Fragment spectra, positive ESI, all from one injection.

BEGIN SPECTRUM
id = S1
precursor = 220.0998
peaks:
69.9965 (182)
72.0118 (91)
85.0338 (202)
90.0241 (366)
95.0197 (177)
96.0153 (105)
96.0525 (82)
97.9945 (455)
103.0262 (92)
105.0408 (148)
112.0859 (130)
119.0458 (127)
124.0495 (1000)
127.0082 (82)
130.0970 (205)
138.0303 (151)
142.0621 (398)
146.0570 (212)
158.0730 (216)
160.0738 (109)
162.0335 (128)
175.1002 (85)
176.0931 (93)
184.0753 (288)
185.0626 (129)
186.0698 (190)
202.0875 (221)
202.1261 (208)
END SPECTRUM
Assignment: Precursor loses H2O + NH3 to 185.0626. Eluted at 39 s.

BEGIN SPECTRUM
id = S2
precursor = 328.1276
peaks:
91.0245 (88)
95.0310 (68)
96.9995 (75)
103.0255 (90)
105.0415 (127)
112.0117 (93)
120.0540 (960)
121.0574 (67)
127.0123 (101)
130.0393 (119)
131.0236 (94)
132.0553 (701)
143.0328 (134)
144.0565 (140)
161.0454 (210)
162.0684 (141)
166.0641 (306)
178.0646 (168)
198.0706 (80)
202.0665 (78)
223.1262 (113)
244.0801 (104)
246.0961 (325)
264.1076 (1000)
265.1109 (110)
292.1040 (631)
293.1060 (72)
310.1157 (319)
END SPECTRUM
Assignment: Tentative formulas, best first: C15H19N3NaO4+, score 0.10. Precursor loses H2O to 310.1157. By mass alone: 132.0553 C7H6N3+, 130.0393 C7H4N3+. Eluted at 30 s.

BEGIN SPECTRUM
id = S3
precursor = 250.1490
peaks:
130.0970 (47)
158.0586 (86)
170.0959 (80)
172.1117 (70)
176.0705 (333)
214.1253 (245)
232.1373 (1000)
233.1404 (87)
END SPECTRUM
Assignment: Precursor loses H2O to 232.1373. Eluted at 25 s.

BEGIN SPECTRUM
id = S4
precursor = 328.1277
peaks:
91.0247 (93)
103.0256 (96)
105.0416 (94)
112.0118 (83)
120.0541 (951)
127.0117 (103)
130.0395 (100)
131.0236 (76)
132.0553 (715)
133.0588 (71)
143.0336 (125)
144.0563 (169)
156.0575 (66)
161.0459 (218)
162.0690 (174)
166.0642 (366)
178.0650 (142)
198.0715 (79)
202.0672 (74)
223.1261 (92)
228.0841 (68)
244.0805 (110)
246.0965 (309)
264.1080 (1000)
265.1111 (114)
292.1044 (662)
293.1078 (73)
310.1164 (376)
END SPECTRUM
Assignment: Tentative formulas, best first: C15H19N3NaO4+, score 0.13. Precursor loses H2O to 310.1164. By mass alone: 132.0553 C7H6N3+, 130.0395 C7H4N3+. Eluted at 32 s.

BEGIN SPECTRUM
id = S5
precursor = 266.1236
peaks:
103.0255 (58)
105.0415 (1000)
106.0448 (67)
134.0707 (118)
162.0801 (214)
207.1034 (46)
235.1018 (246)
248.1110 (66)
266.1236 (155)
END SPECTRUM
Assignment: Tentative formulas, best first: C10H20NO7+, score 0.37. By mass alone: 134.0707 C7H8N3+. Eluted at 42 s.

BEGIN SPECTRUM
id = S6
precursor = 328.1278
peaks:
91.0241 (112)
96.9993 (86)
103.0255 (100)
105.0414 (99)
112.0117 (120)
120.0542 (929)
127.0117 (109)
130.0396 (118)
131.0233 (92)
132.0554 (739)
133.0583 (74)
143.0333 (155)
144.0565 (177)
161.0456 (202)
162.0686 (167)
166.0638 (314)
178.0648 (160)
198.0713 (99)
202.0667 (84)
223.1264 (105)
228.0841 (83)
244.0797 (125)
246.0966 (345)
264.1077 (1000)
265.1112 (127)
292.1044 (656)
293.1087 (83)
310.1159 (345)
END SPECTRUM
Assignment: Tentative formulas, best first: C15H19N3NaO4+, score 0.10. Precursor loses H2O to 310.1159. By mass alone: 132.0554 C7H6N3+, 130.0396 C7H4N3+. Eluted at 34 s.

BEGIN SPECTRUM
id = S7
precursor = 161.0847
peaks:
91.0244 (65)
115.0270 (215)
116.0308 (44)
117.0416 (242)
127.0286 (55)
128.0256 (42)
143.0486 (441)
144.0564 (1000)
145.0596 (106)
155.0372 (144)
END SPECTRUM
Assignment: Probably not a sample metabolite as such: calcium adduct ion, CaC6H17O2+. Estimated probability 0.61. Eluted at 57 s.

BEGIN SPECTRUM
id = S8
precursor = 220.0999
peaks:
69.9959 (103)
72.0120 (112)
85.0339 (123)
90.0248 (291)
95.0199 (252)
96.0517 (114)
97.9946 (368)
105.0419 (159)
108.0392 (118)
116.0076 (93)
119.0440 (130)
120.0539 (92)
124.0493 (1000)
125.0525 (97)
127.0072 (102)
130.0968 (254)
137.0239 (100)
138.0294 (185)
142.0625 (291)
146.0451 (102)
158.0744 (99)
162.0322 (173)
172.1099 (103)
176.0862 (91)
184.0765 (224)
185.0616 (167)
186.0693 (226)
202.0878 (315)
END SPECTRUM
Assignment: Precursor loses H2O to 202.0878, H2O + NH3 to 185.0616. Eluted at 41 s.

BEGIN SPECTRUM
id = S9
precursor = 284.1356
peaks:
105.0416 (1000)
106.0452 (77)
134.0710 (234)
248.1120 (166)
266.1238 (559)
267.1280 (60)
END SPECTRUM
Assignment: Tentative formulas, best first: C11H18N5O4+, score 0.60; C10H22NO8+, score 0.39. The first would be C11H17N5O4 as [M+H]+. If C11H18N5O4+: peaks explained: 266.1238 C11H16N5O3+, 134.0710 C7H8N3+. Precursor loses H2O to 266.1238. Eluted at 34 s.

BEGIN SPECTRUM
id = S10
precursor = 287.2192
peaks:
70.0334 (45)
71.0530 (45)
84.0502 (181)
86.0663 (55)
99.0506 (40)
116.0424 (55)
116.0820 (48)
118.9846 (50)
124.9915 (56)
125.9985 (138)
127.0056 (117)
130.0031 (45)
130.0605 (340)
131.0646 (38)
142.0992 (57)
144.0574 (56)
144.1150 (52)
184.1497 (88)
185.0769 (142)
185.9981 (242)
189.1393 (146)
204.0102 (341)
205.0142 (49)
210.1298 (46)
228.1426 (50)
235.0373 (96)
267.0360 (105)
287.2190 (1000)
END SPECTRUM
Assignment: No confident match or formula. Eluted at 86 s.

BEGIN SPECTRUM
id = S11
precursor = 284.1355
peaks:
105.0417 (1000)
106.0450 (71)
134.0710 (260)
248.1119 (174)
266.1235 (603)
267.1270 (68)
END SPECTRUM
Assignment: Tentative formulas, best first: C11H18N5O4+, score 0.53; C10H22NO8+, score 0.46. The first would be C11H17N5O4 as [M+H]+. If C11H18N5O4+: main product ions: 266.1235 C11H16N5O3+, 134.0710 C7H8N3+. Precursor loses H2O to 266.1235. Eluted at 35 s.

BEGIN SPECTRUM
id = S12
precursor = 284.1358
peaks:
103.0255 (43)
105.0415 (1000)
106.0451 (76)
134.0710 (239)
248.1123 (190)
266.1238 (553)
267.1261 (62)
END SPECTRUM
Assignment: Tentative formulas, best first: C11H18N5O4+, score 0.70; C10H22NO8+, score 0.29. The first would be C11H17N5O4 as [M+H]+. If C11H18N5O4+: main product ions: 266.1238 C11H16N5O3+, 134.0710 C7H8N3+. Precursor loses H2O to 266.1238. Eluted at 33 s.

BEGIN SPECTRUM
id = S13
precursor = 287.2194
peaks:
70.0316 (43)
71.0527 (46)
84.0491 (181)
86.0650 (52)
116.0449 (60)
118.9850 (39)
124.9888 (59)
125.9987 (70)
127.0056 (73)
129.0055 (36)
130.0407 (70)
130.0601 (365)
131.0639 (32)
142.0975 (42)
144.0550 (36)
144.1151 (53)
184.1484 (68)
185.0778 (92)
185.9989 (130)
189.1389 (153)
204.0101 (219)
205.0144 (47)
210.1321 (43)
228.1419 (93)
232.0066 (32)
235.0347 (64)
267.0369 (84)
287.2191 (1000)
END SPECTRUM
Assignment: By mass alone: 142.0975 C6H12N3O+. Eluted at 82 s.

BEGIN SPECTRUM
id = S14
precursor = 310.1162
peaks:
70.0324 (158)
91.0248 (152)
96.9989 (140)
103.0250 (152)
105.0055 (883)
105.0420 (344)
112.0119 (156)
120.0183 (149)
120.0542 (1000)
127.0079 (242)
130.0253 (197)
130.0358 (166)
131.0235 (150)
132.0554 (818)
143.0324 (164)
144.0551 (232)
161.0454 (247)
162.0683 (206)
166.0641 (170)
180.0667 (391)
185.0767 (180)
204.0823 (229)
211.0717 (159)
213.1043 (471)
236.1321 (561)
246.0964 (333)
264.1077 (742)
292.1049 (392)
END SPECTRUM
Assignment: Precursor loses H2O to 292.1049. By mass alone: 144.0551 C8H6N3+, 132.0554 C7H6N3+. Eluted at 34 s.

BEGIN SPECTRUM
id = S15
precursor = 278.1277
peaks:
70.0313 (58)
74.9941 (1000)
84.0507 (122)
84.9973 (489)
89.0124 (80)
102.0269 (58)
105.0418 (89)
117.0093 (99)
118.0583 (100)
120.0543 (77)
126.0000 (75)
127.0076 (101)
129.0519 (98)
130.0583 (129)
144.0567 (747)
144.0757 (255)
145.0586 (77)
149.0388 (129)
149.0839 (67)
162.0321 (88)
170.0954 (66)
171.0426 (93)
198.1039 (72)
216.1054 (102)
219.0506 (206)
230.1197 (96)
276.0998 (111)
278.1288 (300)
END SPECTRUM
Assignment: Unknown. Eluted at 85 s.

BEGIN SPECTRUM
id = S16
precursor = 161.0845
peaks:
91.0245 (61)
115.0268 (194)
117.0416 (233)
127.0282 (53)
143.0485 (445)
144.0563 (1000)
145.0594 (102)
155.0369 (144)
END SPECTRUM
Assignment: Probably not a sample metabolite as such: calcium adduct ion, CaC6H17O2+. Estimated probability 0.61. Eluted at 55 s.

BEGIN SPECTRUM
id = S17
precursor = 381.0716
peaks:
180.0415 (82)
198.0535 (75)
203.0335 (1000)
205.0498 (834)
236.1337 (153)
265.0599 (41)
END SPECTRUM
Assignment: Reads as inorganic or metal-containing ion. A better scan would help confirm this. Estimated probability 0.73. Eluted at 16 s.

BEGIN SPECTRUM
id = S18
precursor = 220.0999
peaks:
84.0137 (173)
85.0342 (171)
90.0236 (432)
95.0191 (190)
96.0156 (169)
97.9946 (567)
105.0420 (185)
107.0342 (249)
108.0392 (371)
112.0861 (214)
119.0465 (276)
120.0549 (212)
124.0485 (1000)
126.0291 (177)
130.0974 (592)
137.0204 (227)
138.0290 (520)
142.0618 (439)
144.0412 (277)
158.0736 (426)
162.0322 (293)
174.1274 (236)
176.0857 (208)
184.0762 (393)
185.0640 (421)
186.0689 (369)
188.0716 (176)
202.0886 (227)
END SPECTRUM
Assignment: Precursor loses H2O to 202.0886. Eluted at 44 s.

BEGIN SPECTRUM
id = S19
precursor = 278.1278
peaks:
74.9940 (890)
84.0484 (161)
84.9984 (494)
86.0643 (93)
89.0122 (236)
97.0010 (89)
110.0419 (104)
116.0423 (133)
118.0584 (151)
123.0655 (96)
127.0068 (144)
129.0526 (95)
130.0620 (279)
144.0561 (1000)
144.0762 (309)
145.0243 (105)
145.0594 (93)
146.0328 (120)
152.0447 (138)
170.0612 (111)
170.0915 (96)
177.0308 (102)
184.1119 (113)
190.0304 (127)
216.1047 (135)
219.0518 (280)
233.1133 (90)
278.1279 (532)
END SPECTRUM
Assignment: By mass alone: 170.0915 C7H12N3O2+, 144.0762 C5H10N3O2+. Eluted at 83 s.

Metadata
Study organism: Several mushrooms species
Acquired on: impact HD
Setting: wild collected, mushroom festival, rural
Extract: methanol
Material: mushroom fruiting body tissue
Title: Mount Pisgah Mushrooms 2019 Samples
MassIVE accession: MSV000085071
